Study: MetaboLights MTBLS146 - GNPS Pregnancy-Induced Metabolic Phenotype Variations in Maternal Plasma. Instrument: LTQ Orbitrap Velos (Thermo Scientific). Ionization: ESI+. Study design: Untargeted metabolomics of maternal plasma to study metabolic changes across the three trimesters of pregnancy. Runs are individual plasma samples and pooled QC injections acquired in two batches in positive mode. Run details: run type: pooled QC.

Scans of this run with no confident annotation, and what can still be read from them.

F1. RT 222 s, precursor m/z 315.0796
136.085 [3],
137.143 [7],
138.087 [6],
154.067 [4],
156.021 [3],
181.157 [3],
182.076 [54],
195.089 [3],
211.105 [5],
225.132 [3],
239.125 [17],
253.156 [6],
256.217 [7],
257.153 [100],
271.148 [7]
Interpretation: The ion is C10H16N2NaO8+. A better scan would help confirm this. Some main peaks are unassigned, so the spectrum may be mixed.

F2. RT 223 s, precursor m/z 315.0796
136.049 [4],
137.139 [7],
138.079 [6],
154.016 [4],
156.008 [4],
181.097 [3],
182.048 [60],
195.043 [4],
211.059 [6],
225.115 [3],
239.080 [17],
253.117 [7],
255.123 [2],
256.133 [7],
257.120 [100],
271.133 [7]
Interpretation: Ion formula probably C10H16N2NaO8+. A better scan would help confirm this. Some main peaks are unassigned, so the spectrum may be mixed.

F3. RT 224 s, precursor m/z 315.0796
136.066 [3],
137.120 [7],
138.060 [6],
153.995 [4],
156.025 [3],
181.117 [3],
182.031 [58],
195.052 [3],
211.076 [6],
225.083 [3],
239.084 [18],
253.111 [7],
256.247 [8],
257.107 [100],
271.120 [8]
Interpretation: Ion formula probably C10H16N2NaO8+. A better scan would help confirm this. Some main peaks are unassigned, so the spectrum may be mixed.

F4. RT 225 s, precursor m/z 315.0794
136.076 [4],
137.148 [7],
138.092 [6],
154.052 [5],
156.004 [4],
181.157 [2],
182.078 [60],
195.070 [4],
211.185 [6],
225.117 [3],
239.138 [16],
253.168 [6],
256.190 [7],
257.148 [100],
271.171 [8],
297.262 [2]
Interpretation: The ion is C10H16N2NaO8+. A better scan would help confirm this. Some main peaks are unassigned, so the spectrum may be mixed.

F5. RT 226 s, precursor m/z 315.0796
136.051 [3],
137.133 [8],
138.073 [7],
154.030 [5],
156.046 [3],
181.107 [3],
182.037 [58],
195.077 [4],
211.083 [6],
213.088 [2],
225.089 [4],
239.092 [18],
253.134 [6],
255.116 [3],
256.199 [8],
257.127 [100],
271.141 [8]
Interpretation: The ion is C10H16N2NaO8+. A better scan would help confirm this. Some main peaks are unassigned, so the spectrum may be mixed.

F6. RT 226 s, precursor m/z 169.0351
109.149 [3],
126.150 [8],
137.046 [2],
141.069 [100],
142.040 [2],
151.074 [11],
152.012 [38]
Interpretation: Ion formula probably C5H5N4O3+. A better scan would help confirm this. Some main peaks are unassigned, so the spectrum may be mixed.

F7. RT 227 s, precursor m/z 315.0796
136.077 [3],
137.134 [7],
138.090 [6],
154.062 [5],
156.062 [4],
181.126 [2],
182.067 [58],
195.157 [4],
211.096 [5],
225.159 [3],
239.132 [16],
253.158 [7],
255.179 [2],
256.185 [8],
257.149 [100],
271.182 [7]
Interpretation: Ion formula probably C10H16N2NaO8+. A better scan would help confirm this. Some main peaks are unassigned, so the spectrum may be mixed.

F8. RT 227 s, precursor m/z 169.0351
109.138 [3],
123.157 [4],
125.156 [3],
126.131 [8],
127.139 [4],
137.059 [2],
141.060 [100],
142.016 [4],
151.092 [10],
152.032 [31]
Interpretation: Ion formula probably C5H5N4O3+. A better scan would help confirm this. Some main peaks are unassigned, so the spectrum may be mixed.
